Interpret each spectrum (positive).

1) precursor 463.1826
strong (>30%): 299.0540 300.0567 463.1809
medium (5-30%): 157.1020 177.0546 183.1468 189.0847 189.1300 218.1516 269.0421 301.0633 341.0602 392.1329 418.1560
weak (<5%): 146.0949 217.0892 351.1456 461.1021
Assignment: Tentatively Diferuloyl putrescine, COc1cc(C=CC(=O)NCCCCNC(=O)C=Cc2ccc(O)c(OC)c2)ccc1O or a related isomer (C24H28N2O6, [M+Na]+). Another ion of the same compound would help confirm this. Observed at 306 s.
Fragment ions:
- 146.0949 C10H12N+
- 177.0546 C10H9O3+
- 183.1468 C8H20N2NaO+
- 189.0847 C5H14N2NaO4+
- 218.1516 C12H21NNaO+
- 299.0540 C16H11O6+
- 463.1809 C24H28N2NaO6+ (precursor)

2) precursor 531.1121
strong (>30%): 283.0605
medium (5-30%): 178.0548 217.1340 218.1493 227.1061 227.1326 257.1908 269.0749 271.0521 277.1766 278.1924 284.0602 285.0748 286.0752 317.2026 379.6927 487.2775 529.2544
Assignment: Ion C25H23O13+, likely [M+H]+ of C25H22O13; structure open. Observed at 307 s.
Fragment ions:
- 227.1061 C15H15O2+
- 283.0605 C16H11O5+
- 285.0748 C16H13O5+
Chance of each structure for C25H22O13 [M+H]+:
- O=C(O)CC(=O)OCC1OC(Oc2ccc3c(=O)c(-c4ccc5c(c4)OCO5)coc3c2)C(O)C(O)C1O, p=0.32
- O=C(O)CC(=O)OCC1OC(Oc2ccc(-c3coc4cc5c(cc4c3=O)OCO5)cc2)C(O)C(O)C1O, p=0.05
- O=C(O)CC(=O)OCC1OC(Oc2ccc3c(c2)OC=C2c4cc5c(cc4OC23)OCO5)C(O)C(O)C1O, p=0.03
- something else, p=0.60

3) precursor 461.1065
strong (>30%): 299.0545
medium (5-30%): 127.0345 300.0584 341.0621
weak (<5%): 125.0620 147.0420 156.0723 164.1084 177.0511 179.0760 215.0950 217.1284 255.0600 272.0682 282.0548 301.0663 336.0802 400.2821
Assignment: Ion C22H21O11+, likely [M+H]+ of C22H20O11; structure open. Observed at 310 s.
Fragment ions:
- 299.0545 C16H11O6+

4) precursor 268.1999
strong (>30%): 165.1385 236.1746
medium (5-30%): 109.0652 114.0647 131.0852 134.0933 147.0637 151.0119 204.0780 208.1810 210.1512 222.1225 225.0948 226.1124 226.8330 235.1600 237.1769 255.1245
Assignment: By mass alone: 165.1385 C10H17N2+, 114.0647 C4H8N3O+. No confident formula. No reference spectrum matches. Observed at 318 s.

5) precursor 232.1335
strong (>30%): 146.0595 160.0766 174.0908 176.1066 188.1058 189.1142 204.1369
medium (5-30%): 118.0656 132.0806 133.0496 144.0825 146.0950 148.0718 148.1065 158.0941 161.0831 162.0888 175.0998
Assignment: Ion C14H18NO2+, likely [M+H]+ of C14H17NO2; structure open. Observed at 322 s.
Fragment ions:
- 118.0656 C8H8N+
- 132.0806 C9H10N+
- 146.0595 C9H8NO+ loss of C5H10O
- 146.0950 C10H12N+ loss of C4H6O2
- 161.0831 C10H11NO+•
- 174.0908 C11H12NO+ loss of C3H6O
- 176.1066 C11H14NO+ loss of C3H4O
- 188.1058 C12H14NO+ loss of C2H4O
- 189.1142 C12H15NO+•
- 204.1369 C13H18NO+ loss of CO

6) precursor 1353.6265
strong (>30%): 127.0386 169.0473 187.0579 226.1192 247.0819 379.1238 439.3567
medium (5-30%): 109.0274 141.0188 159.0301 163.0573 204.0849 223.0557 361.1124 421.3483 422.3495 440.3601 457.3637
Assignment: Best ion formula, uncertain: C63H101O31+. This scan alone may not settle the call. Some main peaks are unassigned, so the spectrum may be mixed. Observed at 323 s.

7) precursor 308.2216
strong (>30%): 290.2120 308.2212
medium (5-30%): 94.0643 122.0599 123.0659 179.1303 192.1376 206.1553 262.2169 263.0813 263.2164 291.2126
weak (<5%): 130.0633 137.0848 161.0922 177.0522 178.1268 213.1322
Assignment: Ion C18H30NO3+, likely [M+H]+ of C18H29NO3; structure open. Class: Pyridines and derivatives. This scan alone may not settle the call. Observed at 324 s.
Fragment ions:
- 94.0643 C6H8N+
- 122.0599 C7H8NO+
- 179.1303 C11H17NO+•
- 192.1376 C12H18NO+
- 262.2169 C17H28NO+ loss of CH2O2
- 290.2120 C18H28NO2+ loss of H2O
- 308.2212 C18H30NO3+ (precursor)
Chance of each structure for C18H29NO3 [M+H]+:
- 1-hydroxy-12-(5-hydroxy-6-methylpyridin-2-yl)dodecan-6-one, Cc1nc(CCCCCCC(=O)CCCCCO)ccc1O, p=0.06
- CCCCCc1nc(CCCCCCCC(=O)O)ccc1O (in silico), p=0.05
- something else, p=0.89

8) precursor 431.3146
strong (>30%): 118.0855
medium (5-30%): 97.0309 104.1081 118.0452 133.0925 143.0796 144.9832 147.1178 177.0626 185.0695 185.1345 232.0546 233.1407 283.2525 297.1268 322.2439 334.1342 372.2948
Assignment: Best ion formula, uncertain: C27H43O4+. This scan alone may not settle the call. Some main peaks are unassigned, so the spectrum may be mixed. Observed at 339 s.

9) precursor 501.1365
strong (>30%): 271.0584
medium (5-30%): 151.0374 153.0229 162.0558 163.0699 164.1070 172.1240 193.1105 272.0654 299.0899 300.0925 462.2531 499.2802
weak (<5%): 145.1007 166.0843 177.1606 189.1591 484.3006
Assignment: Best ion formula, uncertain: C23H26NaO11+. Observed at 340 s.
Fragment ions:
- 145.1007 C11H13+
- 151.0374 C8H7O3+

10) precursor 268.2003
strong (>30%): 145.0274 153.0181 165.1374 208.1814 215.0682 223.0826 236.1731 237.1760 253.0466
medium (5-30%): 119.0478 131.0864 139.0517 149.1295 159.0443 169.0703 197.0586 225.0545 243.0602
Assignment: Neutral losses: CH4O to 236.1731. No confident formula. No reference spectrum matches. Observed at 341 s.

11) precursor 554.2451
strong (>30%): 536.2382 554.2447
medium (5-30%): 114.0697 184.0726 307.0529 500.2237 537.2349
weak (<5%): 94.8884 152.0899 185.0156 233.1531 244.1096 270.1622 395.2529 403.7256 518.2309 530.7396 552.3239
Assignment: Tentative formulas, best first: C25H42NNaO9P+ (score 0.11, explains 67%). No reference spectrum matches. Observed at 349 s.

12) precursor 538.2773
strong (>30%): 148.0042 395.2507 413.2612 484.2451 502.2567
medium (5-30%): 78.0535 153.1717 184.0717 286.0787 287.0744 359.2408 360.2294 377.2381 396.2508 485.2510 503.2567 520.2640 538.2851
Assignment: Tentatively Taurocholic acid, CC(CCC(=O)NCCS(=O)(=O)O)C1CCC2C3C(O)CC4CC(O)CCC4(C)C3CC(O)C12C or a related isomer (C26H45NO7S, [M+Na]+). Class: Steroids and steroid derivatives. Observed at 351 s.
Fragment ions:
- 148.0042 C2H7NNaO3S+
- 184.0717 C10H11NNaO+
- 287.0744 C16H15O3S+
- 538.2851 C26H45NNaO7S+ (precursor)

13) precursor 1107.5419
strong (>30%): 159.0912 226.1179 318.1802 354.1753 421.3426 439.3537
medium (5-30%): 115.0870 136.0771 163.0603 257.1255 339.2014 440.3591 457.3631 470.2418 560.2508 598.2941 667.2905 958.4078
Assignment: By mass alone: 159.0912 C10H11N2+, 115.0870 C5H11N2O+. No confident formula. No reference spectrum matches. Observed at 352 s.

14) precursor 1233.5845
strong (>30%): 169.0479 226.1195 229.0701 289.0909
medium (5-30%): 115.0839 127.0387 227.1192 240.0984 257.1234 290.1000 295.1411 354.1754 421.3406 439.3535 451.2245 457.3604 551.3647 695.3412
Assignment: Ion C59H93O27+, likely [M+H]+ of C59H92O27; structure open. Class: Organooxygen compounds. This scan alone may not settle the call. Observed at 361 s.
Fragment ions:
- 127.0387 C6H7O3+
- 169.0479 C8H9O4+
- 226.1195 C12H18O4+•
- 229.0701 C10H13O6+
- 240.0984 C12H16O5+•
- 257.1234 C9H21O8+
- 289.0909 C12H17O8+
- 290.1000 C12H18O8+•
- 439.3535 C30H47O2+
- 451.2245 C31H31O3+
Chance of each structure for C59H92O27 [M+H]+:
- CC(=O)OCC1OC(OC2C(O)COC(OC3C(O)C(C)(C)CC4C5=CCC6C7(C)CCC(OC8OC(C(=O)O)C(O)C(O)C8OC8OC(CO)C(O)C(O)C8O)C(C)(CO)C7CCC6(C)C5(C)CCC43C)C2O)C(O)C(OC(C)=O)C1OC(C)=O (in silico), p=0.09
- CC(=O)OCC1OC(OC2C(O)COC(OC3C(O)C(C)(C)CC4C5=CCC6C7(C)CCC(OC8OC(C(=O)O)C(O)C(O)C8OC8OC(CO)C(O)C(O)C8O)C(C)(CO)C7CCC6(C)C5(C)CCC43C)C2O)C(OC(C)=O)C(OC(C)=O)C1O (in silico), p=0.04
- something else, p=0.87

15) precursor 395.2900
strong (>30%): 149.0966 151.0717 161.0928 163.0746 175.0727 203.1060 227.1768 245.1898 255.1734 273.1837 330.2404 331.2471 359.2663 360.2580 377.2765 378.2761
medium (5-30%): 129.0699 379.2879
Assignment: Best ion formula, uncertain: C22H39N2O4+. Observed at 373 s.
Fragment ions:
- 129.0699 C10H9+
- 149.0966 C10H13O+
- 151.0717 C4H11N2O4+
- 163.0746 C10H11O2+
- 203.1060 C13H15O2+
- 245.1898 C17H25O+
- 330.2404 C21H32NO2+ loss of CH7NO2
- 359.2663 C22H35N2O2+ loss of 2 H2O
- 377.2765 C22H37N2O3+ loss of H2O

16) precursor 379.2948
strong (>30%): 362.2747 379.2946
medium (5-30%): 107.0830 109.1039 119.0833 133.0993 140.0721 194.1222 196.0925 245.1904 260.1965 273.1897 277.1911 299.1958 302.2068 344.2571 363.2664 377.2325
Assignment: Best ion formula, uncertain: C22H39N2O3+. This scan alone may not settle the call. Some main peaks are unassigned, so the spectrum may be mixed. Observed at 373 s.

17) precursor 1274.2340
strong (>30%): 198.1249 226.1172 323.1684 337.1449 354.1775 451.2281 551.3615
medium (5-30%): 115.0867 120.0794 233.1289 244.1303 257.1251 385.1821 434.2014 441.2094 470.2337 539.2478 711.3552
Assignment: By mass alone: 115.0867 C5H11N2O+. No confident formula. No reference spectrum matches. Observed at 374 s.

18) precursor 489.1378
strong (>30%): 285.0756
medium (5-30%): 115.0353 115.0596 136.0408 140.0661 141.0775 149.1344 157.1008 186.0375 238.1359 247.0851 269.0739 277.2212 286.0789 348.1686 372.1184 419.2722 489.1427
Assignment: Best ion formula, uncertain: C24H25O11+. This scan alone may not settle the call. Observed at 378 s.
Fragment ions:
- 157.1008 C12H13+
- 285.0756 C16H13O5+
- 489.1427 C24H25O11+ (precursor)

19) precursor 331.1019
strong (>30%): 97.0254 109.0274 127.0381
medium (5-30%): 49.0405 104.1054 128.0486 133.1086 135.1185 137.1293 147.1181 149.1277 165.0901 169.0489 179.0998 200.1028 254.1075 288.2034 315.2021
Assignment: Best ion formula, uncertain: C14H19O9+. Observed at 379 s.

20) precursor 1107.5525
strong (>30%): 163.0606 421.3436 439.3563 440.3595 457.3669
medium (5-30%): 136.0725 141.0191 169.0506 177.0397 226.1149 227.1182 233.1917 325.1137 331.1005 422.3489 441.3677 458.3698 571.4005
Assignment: No confident formula. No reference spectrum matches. Observed at 384 s.

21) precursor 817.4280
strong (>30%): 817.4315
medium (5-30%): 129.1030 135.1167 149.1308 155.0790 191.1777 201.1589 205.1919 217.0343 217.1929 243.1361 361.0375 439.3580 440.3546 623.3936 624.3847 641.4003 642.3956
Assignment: By mass alone: 135.1167 C10H15+. No confident formula. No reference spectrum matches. Observed at 391 s.

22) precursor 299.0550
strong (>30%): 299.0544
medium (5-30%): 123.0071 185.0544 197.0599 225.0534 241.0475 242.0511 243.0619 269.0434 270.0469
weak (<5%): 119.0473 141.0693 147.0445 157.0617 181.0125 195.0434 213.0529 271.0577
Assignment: Tentatively Irilone, O=c1c(-c2ccc(O)cc2)coc2cc3c(c(O)c12)OCO3 (C16H10O6, [M+H]+). Class: Isoflavonoids. Observed at 392 s.
Fragment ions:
- 147.0445 C9H7O2+
- 181.0125 C8H5O5+
- 195.0434 C13H7O2+
- 197.0599 C13H9O2+
- 213.0529 C13H9O3+ loss of C3H2O3
- 225.0534 C14H9O3+ loss of C2H2O3
- 241.0475 C14H9O4+ loss of C2H2O2
- 269.0434 C15H9O5+ loss of CH2O
- 271.0577 C15H11O5+ loss of CO
- 299.0544 C16H11O6+ (precursor)
Chance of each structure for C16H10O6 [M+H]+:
- Irilone, O=c1c(-c2ccc(O)cc2)coc2cc3c(c(O)c12)OCO3, p=0.62
- 8,9-dihydroxy-7-phenyl-[1,3]dioxolo[4,5-g]chromen-6-one, O=c1oc2cc3c(c(O)c2c(O)c1-c1ccccc1)OCO3, p=0.03
- something else, p=0.35

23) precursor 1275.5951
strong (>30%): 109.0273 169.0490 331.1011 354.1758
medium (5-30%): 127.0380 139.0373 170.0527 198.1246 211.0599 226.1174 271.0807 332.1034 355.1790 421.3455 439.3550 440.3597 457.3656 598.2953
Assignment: Likely Soyasaponin Af, CC(=O)OCC1OC(OC2C(O)COC(OC3C(O)C(C)(C)CC4C5=CCC6C7(C)CCC(OC8OC(C(=O)O)C(O)C(O)C8OC8OC(CO)C(O)C(O)C8O)C(C)(CO)C7CCC6(C)C5(C)CCC43C)C2O)C(OC(C)=O)C(OC(C)=O)C1OC(C)=O or a close isomer (C61H94O28, [M+H]+). Observed at 396 s.
Fragment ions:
- 109.0273 C6H5O2+
- 127.0380 C6H7O3+
- 169.0490 C8H9O4+
- 211.0599 C10H11O5+
- 271.0807 C12H15O7+
- 331.1011 C14H19O9+
- 421.3455 C30H45O+
- 439.3550 C30H47O2+
- 457.3656 C30H49O3+
Chance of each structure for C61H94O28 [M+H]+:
- Soyasaponin Af, CC(=O)OCC1OC(OC2C(O)COC(OC3C(O)C(C)(C)CC4C5=CCC6C7(C)CCC(OC8OC(C(=O)O)C(O)C(O)C8OC8OC(CO)C(O)C(O)C8O)C(C)(CO)C7CCC6(C)C5(C)CCC43C)C2O)C(OC(C)=O)C(OC(C)=O)C1OC(C)=O, p=0.45
- something else, p=0.55

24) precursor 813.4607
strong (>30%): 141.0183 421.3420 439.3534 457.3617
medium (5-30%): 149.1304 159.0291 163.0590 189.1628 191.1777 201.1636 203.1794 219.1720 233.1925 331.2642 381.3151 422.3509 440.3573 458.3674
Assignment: No confident formula. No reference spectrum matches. Observed at 396 s.

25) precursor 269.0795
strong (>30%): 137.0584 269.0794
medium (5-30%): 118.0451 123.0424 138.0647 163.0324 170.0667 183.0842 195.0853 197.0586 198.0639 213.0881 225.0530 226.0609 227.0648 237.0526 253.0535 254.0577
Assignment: Tentatively Formononetin, COc1ccc(-c2coc3cc(O)ccc3c2=O)cc1 or a related isomer (C16H12O4, [M+H]+). Observed at 396 s.

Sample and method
Study organism: Mus musculus
Instrument: maXis
Preparation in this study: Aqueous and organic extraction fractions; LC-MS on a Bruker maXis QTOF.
Extract: aqueous
Material: chow diet
Data set: Mouse dataset
Accession: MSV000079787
